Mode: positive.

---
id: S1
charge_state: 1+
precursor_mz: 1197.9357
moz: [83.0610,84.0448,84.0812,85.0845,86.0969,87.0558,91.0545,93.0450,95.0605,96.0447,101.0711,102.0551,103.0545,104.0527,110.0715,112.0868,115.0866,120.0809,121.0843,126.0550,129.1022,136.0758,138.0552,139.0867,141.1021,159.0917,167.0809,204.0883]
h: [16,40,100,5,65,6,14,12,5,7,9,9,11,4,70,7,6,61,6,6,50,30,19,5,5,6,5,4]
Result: Small ions: 159.0917 C10H11N2+, 120.0809 C8H10N+, 115.0866 C5H11N2O+, 112.0868 C5H10N3+, 110.0715 C5H8N3+, 103.0545 C8H7+, 102.0551 C4H8NO2+, 101.0711 C4H9N2O+, 96.0447 C5H6NO+, 95.0605 C5H7N2+, 93.0450 C5H5N2+, 91.0545 C7H7+, 87.0558 C3H7N2O+, 86.0969 C5H12N+, 84.0812 C5H10N+, 84.0448 C4H6NO+, 83.0610 C4H7N2+. Possible markers: 120.0809 (phenylalanine immonium), 110.0715 (histidine immonium), 86.0969 (leucine or isoleucine immonium). No confident formula. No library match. RT = 6.2 min

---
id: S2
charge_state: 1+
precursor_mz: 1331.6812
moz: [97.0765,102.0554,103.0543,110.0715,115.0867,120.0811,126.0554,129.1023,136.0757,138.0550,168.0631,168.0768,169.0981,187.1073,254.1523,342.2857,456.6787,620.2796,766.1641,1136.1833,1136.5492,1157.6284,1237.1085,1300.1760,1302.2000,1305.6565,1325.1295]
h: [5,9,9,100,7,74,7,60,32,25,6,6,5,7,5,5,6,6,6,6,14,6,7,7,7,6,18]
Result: Small ions: 168.0768 C7H10N3O2+, 126.0554 C6H8NO2+, 120.0811 C8H10N+, 115.0867 C5H11N2O+, 110.0715 C5H8N3+, 103.0543 C8H7+, 102.0554 C4H8NO2+, 97.0765 C5H9N2+. Possible markers: 120.0811 (phenylalanine immonium), 110.0715 (histidine immonium). No confident formula. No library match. RT = 6.2 min

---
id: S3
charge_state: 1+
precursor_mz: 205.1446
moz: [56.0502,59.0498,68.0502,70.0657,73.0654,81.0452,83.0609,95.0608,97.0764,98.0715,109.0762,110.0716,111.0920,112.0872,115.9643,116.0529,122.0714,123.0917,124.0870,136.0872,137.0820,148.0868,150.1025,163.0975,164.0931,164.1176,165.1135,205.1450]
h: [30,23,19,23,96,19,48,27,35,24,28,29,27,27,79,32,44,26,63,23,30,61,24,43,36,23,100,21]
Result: Mass differences fit C3H6 to 163.0975, C5H8 to 137.0820. Small ions: 150.1025 C8H12N3+, 148.0868 C8H10N3+, 136.0872 C7H10N3+, 124.0870 C6H10N3+, 123.0917 C7H11N2+, 122.0714 C6H8N3+, 112.0872 C5H10N3+, 111.0920 C6H11N2+, 110.0716 C5H8N3+, 109.0762 C6H9N2+, 98.0715 C4H8N3+, 97.0764 C5H9N2+, 95.0608 C5H7N2+, 83.0609 C4H7N2+, 81.0452 C4H5N2+, 73.0654 C4H9O+, 70.0657 C4H8N+, 68.0502 C4H6N+, 59.0498 C3H7O+, 56.0502 C3H6N+. Possible markers: 110.0716 (histidine immonium), 70.0657 (proline immonium). No confident formula. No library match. RT = 4.3 min

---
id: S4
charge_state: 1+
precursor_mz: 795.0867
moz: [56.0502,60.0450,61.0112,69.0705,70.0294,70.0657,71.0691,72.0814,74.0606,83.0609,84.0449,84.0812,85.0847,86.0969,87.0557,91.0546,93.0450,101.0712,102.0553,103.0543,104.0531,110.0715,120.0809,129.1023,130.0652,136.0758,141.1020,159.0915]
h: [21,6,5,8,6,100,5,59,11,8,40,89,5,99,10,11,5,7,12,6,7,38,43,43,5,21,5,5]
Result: Small ions: 130.0652 C9H8N+, 120.0809 C8H10N+, 110.0715 C5H8N3+, 103.0543 C8H7+, 102.0553 C4H8NO2+, 101.0712 C4H9N2O+, 91.0546 C7H7+, 87.0557 C3H7N2O+, 86.0969 C5H12N+, 84.0812 C5H10N+, 84.0449 C4H6NO+, 83.0609 C4H7N2+, 74.0606 C3H8NO+, 72.0814 C4H10N+, 70.0657 C4H8N+, 70.0294 C3H4NO+, 69.0705 C5H9+, 60.0450 C2H6NO+, 56.0502 C3H6N+. Possible markers: 120.0809 (phenylalanine immonium), 110.0715 (histidine immonium), 84.0812 (lysine or pipecolate immonium). No confident formula. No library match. RT = 6.0 min

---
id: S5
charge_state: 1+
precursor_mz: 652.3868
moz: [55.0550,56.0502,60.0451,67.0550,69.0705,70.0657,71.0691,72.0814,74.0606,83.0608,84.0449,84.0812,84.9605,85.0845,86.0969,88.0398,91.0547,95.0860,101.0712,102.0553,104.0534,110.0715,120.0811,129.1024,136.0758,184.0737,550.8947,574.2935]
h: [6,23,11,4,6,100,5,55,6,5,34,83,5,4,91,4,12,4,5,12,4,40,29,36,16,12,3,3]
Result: Small ions: 120.0811 C8H10N+, 110.0715 C5H8N3+, 102.0553 C4H8NO2+, 91.0547 C7H7+, 86.0969 C5H12N+, 84.0812 C5H10N+, 84.0449 C4H6NO+, 83.0608 C4H7N2+, 74.0606 C3H8NO+, 72.0814 C4H10N+, 70.0657 C4H8N+, 69.0705 C5H9+, 60.0451 C2H6NO+, 56.0502 C3H6N+, 55.0550 C4H7+. Possible markers: 120.0811 (phenylalanine immonium), 110.0715 (histidine immonium), 84.0812 (lysine or pipecolate immonium). No confident formula. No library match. RT = 6.0 min

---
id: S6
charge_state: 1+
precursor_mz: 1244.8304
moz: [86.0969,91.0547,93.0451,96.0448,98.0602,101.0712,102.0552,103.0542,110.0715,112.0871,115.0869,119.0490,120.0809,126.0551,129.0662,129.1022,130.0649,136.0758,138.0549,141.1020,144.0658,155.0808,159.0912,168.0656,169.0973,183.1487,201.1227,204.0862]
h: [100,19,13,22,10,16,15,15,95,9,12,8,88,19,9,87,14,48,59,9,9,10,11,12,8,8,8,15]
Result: Small ions: 144.0658 C6H10NO3+, 130.0649 C9H8N+, 129.0662 C5H9N2O2+, 120.0809 C8H10N+, 115.0869 C5H11N2O+, 112.0871 C5H10N3+, 110.0715 C5H8N3+, 103.0542 C8H7+, 102.0552 C4H8NO2+, 101.0712 C4H9N2O+, 96.0448 C5H6NO+, 93.0451 C5H5N2+, 91.0547 C7H7+, 86.0969 C5H12N+. Possible markers: 120.0809 (phenylalanine immonium), 110.0715 (histidine immonium), 91.0547 (benzyl or tropylium). No confident formula. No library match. RT = 6.0 min

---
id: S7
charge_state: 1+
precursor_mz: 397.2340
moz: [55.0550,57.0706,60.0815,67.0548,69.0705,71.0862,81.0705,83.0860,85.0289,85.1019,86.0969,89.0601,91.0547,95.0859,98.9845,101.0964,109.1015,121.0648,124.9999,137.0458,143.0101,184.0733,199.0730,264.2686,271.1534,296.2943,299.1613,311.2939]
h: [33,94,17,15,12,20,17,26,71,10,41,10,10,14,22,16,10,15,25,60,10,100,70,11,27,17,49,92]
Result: Small ions: 109.1015 C8H13+, 101.0964 C6H13O+, 95.0859 C7H11+, 91.0547 C7H7+, 89.0601 C4H9O2+, 86.0969 C5H12N+, 85.1019 C6H13+, 85.0289 C4H5O2+, 83.0860 C6H11+, 81.0705 C6H9+, 71.0862 C5H11+, 69.0705 C5H9+, 67.0548 C5H7+, 60.0815 C3H10N+, 57.0706 C4H9+, 55.0550 C4H7+. Possible markers: 85.0289 (the acylcarnitine marker). No confident formula. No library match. RT = 3.0 min

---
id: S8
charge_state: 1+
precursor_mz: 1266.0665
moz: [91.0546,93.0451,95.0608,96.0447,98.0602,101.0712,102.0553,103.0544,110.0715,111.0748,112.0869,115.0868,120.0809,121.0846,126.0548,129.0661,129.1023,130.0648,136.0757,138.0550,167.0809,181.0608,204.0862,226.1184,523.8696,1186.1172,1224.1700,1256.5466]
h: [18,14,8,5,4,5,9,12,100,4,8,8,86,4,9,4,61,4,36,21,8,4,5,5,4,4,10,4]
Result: Small ions: 120.0809 C8H10N+, 115.0868 C5H11N2O+, 112.0869 C5H10N3+, 110.0715 C5H8N3+, 103.0544 C8H7+, 102.0553 C4H8NO2+, 95.0608 C5H7N2+, 93.0451 C5H5N2+, 91.0546 C7H7+. Possible markers: 120.0809 (phenylalanine immonium), 110.0715 (histidine immonium), 91.0546 (benzyl or tropylium). No confident formula. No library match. RT = 6.2 min

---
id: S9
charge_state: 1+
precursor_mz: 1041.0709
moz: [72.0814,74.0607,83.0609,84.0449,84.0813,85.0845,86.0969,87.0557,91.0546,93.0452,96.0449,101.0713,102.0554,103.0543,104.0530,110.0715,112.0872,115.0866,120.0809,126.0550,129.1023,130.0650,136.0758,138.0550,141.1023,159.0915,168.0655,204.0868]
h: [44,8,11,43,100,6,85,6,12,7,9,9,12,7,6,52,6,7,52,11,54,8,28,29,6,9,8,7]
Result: Small ions: 159.0915 C10H11N2+, 130.0650 C9H8N+, 120.0809 C8H10N+, 115.0866 C5H11N2O+, 112.0872 C5H10N3+, 110.0715 C5H8N3+, 103.0543 C8H7+, 102.0554 C4H8NO2+, 101.0713 C4H9N2O+, 96.0449 C5H6NO+, 93.0452 C5H5N2+, 91.0546 C7H7+, 87.0557 C3H7N2O+, 86.0969 C5H12N+, 84.0813 C5H10N+, 84.0449 C4H6NO+, 83.0609 C4H7N2+, 74.0607 C3H8NO+, 72.0814 C4H10N+. Possible markers: 120.0809 (phenylalanine immonium), 110.0715 (histidine immonium), 86.0969 (leucine or isoleucine immonium). No confident formula. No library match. RT = 6.0 min

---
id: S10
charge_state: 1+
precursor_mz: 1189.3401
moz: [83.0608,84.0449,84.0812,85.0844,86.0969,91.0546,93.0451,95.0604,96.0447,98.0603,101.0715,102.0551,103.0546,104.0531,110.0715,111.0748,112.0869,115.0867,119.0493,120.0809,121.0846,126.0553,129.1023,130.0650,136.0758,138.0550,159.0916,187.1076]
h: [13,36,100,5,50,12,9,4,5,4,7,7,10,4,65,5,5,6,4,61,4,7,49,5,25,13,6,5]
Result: Small ions: 159.0916 C10H11N2+, 130.0650 C9H8N+, 126.0553 C6H8NO2+, 120.0809 C8H10N+, 115.0867 C5H11N2O+, 112.0869 C5H10N3+, 110.0715 C5H8N3+, 103.0546 C8H7+, 102.0551 C4H8NO2+, 101.0715 C4H9N2O+, 93.0451 C5H5N2+, 91.0546 C7H7+, 86.0969 C5H12N+, 84.0812 C5H10N+, 84.0449 C4H6NO+, 83.0608 C4H7N2+. Possible markers: 120.0809 (phenylalanine immonium), 110.0715 (histidine immonium), 86.0969 (leucine or isoleucine immonium). No confident formula. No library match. RT = 6.1 min

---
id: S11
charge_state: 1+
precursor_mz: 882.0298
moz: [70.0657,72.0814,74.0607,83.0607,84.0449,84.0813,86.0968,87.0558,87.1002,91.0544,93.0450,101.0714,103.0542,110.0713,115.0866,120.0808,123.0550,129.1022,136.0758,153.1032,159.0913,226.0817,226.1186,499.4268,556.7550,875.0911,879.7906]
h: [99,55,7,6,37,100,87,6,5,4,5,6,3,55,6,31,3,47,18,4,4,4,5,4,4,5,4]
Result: Small ions: 120.0808 C8H10N+, 115.0866 C5H11N2O+, 110.0713 C5H8N3+, 101.0714 C4H9N2O+, 87.0558 C3H7N2O+, 86.0968 C5H12N+, 84.0813 C5H10N+, 84.0449 C4H6NO+, 83.0607 C4H7N2+, 74.0607 C3H8NO+, 72.0814 C4H10N+, 70.0657 C4H8N+. Possible markers: 120.0808 (phenylalanine immonium), 110.0713 (histidine immonium), 86.0968 (leucine or isoleucine immonium). No confident formula. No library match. RT = 6.2 min

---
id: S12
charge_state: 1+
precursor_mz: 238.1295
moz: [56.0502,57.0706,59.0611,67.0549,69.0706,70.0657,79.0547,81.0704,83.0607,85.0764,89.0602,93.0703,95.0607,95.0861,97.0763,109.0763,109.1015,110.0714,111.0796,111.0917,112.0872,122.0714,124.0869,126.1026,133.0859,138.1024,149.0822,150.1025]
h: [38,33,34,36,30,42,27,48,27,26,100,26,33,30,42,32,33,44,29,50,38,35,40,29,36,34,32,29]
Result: Tentative composition C10H16N5O2+. This ion alone may not settle the call. Estimated probability 0.65. RT = 5.0 min.
Peak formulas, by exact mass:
56.0502 C3H6N+
57.0706 C4H9+
59.0611 C2H7N2+
67.0549 C5H7+
69.0706 C5H9+
70.0657 C4H8N+
79.0547 C6H7+
81.0704 C6H9+
83.0607 C4H7N2+
85.0764 C4H9N2+
93.0703 C7H9+
95.0607 C5H7N2+
95.0861 C7H11+
97.0763 C5H9N2+
109.0763 C6H9N2+
110.0714 C5H8N3+
111.0917 C6H11N2+
112.0872 C5H10N3+
122.0714 C6H8N3+
124.0869 C6H10N3+
126.1026 C6H12N3+
138.1024 C7H12N3+
149.0822 C7H9N4+ (C3H7NO2 lost)
150.1025 C8H12N3+ (C2H4N2O2 lost)

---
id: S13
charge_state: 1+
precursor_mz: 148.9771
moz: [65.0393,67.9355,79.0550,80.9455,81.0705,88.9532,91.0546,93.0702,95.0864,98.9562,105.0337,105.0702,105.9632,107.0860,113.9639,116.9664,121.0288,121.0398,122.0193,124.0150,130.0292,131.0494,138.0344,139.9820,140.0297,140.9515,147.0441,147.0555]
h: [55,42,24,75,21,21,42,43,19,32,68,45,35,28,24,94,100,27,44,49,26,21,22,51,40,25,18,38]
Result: No confident formula. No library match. RT = 7.5 min

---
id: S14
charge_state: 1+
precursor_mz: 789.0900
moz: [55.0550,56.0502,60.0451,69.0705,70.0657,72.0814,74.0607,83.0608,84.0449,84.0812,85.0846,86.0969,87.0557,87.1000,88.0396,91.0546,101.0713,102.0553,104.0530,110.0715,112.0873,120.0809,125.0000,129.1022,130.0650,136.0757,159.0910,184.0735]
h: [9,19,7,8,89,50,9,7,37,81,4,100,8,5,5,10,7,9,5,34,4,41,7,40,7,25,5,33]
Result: Small ions: 130.0650 C9H8N+, 120.0809 C8H10N+, 110.0715 C5H8N3+, 102.0553 C4H8NO2+, 101.0713 C4H9N2O+, 91.0546 C7H7+, 88.0396 C3H6NO2+, 87.0557 C3H7N2O+, 86.0969 C5H12N+, 84.0812 C5H10N+, 84.0449 C4H6NO+, 83.0608 C4H7N2+, 74.0607 C3H8NO+, 72.0814 C4H10N+, 70.0657 C4H8N+, 69.0705 C5H9+, 60.0451 C2H6NO+, 56.0502 C3H6N+, 55.0550 C4H7+. Possible markers: 120.0809 (phenylalanine immonium), 110.0715 (histidine immonium), 84.0812 (lysine or pipecolate immonium). No confident formula. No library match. RT = 6.0 min

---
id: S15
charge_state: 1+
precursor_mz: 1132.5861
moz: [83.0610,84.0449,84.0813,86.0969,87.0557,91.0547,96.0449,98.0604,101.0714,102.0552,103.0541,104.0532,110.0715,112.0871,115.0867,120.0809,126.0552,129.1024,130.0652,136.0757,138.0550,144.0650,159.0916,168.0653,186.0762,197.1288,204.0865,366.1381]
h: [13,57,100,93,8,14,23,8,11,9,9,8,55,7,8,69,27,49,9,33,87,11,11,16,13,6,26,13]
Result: Small ions: 159.0916 C10H11N2+, 130.0652 C9H8N+, 120.0809 C8H10N+, 115.0867 C5H11N2O+, 112.0871 C5H10N3+, 110.0715 C5H8N3+, 103.0541 C8H7+, 102.0552 C4H8NO2+, 101.0714 C4H9N2O+, 98.0604 C5H8NO+, 96.0449 C5H6NO+, 91.0547 C7H7+, 87.0557 C3H7N2O+, 86.0969 C5H12N+, 84.0813 C5H10N+, 84.0449 C4H6NO+, 83.0610 C4H7N2+. Possible markers: 120.0809 (phenylalanine immonium), 110.0715 (histidine immonium), 84.0813 (lysine or pipecolate immonium). No confident formula. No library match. RT = 5.8 min

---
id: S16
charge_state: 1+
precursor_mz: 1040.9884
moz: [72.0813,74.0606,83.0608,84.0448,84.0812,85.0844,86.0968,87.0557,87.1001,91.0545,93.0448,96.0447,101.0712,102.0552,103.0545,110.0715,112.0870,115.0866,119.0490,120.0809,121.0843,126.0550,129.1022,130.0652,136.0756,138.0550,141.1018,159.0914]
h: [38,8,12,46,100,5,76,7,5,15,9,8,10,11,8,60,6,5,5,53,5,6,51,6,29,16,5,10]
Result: Small ions: 159.0914 C10H11N2+, 130.0652 C9H8N+, 120.0809 C8H10N+, 115.0866 C5H11N2O+, 112.0870 C5H10N3+, 110.0715 C5H8N3+, 103.0545 C8H7+, 102.0552 C4H8NO2+, 101.0712 C4H9N2O+, 96.0447 C5H6NO+, 93.0448 C5H5N2+, 91.0545 C7H7+, 87.0557 C3H7N2O+, 86.0968 C5H12N+, 84.0812 C5H10N+, 84.0448 C4H6NO+, 83.0608 C4H7N2+, 74.0606 C3H8NO+, 72.0813 C4H10N+. Possible markers: 120.0809 (phenylalanine immonium), 110.0715 (histidine immonium), 86.0968 (leucine or isoleucine immonium). No confident formula. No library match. RT = 6.1 min

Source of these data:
Instrument: Q Exactive
Study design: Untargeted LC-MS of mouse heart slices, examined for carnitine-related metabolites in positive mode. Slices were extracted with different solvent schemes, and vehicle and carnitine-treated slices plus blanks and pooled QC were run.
Sample metadata: run type: pooled QC; method: C8 column, positive mode, Q Exactive
Project: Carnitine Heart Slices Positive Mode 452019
